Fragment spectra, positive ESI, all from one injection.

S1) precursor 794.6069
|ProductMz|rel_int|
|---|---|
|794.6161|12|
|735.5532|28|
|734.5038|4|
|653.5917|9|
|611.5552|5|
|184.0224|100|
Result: Ion formula probably C46H85NO7P+. A better scan would help confirm this. RT = 20.4 min

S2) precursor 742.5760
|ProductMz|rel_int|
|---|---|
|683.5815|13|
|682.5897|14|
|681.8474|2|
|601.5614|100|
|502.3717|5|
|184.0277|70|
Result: Ion formula probably C42H81NO7P+. A better scan would help confirm this. RT = 20.2 min

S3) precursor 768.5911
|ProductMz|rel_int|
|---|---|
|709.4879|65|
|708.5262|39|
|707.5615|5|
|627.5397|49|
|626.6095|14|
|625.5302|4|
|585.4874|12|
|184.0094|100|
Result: Fragment formulas: 626.6095 C39H80NO4+, 585.4874 C38H65O4+. Ion formula probably C44H83NO7P+. Some main peaks are unassigned, so the spectrum may be mixed. RT = 20.1 min

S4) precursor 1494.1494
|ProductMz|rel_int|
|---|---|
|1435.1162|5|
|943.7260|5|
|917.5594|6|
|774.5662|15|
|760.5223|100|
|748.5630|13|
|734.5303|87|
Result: Ion formula probably C80H164N2NaO16P2+. Another ion of the same compound would help confirm this. Some main peaks are unassigned, so the spectrum may be mixed. RT = 20.5 min

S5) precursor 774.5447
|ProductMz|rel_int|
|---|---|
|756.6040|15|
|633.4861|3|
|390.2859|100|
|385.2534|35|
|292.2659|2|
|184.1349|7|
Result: Ion formula probably C45H77NO7P+. RT = 20.0 min

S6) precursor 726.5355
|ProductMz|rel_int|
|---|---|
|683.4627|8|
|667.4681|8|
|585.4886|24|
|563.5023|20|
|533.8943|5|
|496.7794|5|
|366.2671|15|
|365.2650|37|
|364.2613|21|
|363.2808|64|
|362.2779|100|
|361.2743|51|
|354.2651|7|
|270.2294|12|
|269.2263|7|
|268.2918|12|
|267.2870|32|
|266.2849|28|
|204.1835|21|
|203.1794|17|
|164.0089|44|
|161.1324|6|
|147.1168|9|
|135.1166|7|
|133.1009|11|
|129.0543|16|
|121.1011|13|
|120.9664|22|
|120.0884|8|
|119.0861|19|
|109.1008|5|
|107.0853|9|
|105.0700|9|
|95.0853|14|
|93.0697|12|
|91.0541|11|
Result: Ion formula probably C41H75NO7P+. What was isolated is the M+2 isotope of that ion. RT = 20.3 min

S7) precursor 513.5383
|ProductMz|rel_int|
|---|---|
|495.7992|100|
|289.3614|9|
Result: Reads as inorganic or metal-containing ion. A better scan would help confirm this. RT = 19.8 min

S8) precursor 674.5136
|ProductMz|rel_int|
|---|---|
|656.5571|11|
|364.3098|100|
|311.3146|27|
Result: Ion formula probably C37H73NO7P+. RT = 20.3 min

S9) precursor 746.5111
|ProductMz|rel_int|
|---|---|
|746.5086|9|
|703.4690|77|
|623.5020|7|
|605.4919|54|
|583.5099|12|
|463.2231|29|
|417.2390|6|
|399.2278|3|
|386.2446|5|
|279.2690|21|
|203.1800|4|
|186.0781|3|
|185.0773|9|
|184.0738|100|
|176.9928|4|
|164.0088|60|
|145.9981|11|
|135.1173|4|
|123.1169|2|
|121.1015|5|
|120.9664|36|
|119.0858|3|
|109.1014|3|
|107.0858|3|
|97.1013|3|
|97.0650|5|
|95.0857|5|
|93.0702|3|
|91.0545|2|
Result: Ion formula probably C41H74NNaO7P+. Class: Glycerophospholipids. A better scan would help confirm this. RT = 20.3 min

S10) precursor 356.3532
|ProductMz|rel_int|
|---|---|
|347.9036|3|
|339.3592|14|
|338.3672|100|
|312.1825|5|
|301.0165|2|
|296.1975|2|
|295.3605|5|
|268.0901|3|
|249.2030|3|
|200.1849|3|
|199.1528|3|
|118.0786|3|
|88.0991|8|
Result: Ion formula probably C22H46NO2+. Some main peaks are unassigned, so the spectrum may be mixed. RT = 20.3 min

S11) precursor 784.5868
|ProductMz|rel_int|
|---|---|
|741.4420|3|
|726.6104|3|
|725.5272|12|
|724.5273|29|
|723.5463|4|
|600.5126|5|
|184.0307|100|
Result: Ion C44H83NO8P+, likely [M+H]+ of C44H82NO8P; structure open. Class: Glycerophospholipids. A better scan would help confirm this. RT = 20.3 min

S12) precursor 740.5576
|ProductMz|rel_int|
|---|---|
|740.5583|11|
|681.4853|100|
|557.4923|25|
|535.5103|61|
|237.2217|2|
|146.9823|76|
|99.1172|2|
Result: Tentatively the lipid PC O-32:1 (C40H80NO7P, [M+Na]+). RT = 20.0 min

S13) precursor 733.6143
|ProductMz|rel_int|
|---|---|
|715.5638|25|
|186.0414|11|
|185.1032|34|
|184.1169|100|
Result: Ion formula probably C41H84N2O6P+. What was isolated is the M+2 isotope of that ion. RT = 20.6 min

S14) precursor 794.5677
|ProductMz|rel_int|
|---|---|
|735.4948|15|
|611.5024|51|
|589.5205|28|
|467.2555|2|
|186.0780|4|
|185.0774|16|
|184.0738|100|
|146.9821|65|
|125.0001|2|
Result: Assigned ions: 589.5205 C38H69O4+, 146.9821 C2H5NaO4P+. Ion formula probably C43H82NNaO8P+. Class: Glycerophospholipids. RT = 19.9 min

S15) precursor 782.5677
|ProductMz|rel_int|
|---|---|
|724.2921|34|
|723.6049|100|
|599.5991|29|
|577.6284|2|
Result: Ion formula probably C42H82NNaO8P+. A better scan would help confirm this. RT = 20.5 min

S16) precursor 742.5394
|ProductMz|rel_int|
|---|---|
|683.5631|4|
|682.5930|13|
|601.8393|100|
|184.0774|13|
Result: Ion formula probably C41H77NO8P+. Some main peaks are unassigned, so the spectrum may be mixed. RT = 20.1 min

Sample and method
Organism: Homo sapiens
Mass spectrometer: LTQ Orbitrap Velos
Study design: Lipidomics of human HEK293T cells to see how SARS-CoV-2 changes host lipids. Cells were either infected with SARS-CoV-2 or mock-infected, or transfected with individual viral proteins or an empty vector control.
Treatment: viral protein NSP10 plasmid
Time: 48 h
Material: cells
Strain: HEK293T
Dataset: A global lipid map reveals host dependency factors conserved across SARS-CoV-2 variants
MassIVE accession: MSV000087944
